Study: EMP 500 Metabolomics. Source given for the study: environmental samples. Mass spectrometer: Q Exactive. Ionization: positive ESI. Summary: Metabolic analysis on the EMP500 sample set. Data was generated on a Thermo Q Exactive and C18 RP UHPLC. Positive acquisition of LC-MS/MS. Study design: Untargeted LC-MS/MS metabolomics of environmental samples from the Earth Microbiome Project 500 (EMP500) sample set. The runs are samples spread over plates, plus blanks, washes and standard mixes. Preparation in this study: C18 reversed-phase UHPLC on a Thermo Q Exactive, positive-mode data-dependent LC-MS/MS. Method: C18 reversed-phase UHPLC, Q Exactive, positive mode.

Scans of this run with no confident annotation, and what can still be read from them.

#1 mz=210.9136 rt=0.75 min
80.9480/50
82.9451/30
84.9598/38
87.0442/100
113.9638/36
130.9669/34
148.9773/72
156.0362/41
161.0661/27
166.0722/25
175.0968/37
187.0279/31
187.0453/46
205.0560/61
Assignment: No annotation.

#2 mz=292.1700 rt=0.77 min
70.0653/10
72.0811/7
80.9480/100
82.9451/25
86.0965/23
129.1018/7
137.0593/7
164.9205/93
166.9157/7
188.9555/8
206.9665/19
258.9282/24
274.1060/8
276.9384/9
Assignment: Small ions: 129.1018 C6H13N2O+, 86.0965 C5H12N+, 72.0811 C4H10N+, 70.0653 C4H8N+. Often a marker: 86.0965 (leucine or isoleucine immonium); isomers are possible.

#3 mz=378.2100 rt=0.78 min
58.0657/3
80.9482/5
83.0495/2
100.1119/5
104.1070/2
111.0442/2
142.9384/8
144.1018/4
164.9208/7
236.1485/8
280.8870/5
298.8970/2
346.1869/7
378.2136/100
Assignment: Small ions: 144.1018 C7H14NO2+, 111.0442 C6H7O2+, 104.1070 C5H14NO+, 100.1119 C6H14N+, 83.0495 C5H7O+, 58.0657 C3H8N+. Often a marker: 104.1070 (choline); isomers are possible.

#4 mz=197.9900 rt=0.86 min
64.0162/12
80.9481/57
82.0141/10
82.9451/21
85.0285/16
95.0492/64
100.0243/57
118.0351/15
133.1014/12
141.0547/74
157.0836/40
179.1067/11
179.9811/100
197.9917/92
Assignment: Unassigned.

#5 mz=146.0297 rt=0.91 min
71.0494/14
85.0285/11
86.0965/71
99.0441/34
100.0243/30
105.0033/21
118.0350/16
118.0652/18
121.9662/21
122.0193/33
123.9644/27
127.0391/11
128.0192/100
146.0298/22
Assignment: Neutral losses: H2O to 128.0192, CO to 118.0350, CH2O2 to 100.0243.

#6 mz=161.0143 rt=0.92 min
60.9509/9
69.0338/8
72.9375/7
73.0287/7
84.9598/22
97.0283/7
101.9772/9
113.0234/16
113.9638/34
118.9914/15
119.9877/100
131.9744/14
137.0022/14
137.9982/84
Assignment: Small ions: 113.0234 C5H5O3+, 97.0283 C5H5O2+.

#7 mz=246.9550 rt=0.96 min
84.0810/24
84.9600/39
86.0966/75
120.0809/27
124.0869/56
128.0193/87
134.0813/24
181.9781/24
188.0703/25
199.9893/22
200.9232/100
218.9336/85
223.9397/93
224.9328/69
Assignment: Not annotated.

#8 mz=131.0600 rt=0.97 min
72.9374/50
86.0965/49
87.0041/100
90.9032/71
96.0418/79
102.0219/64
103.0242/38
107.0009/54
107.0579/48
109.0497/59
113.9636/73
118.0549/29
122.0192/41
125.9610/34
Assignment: Not annotated.
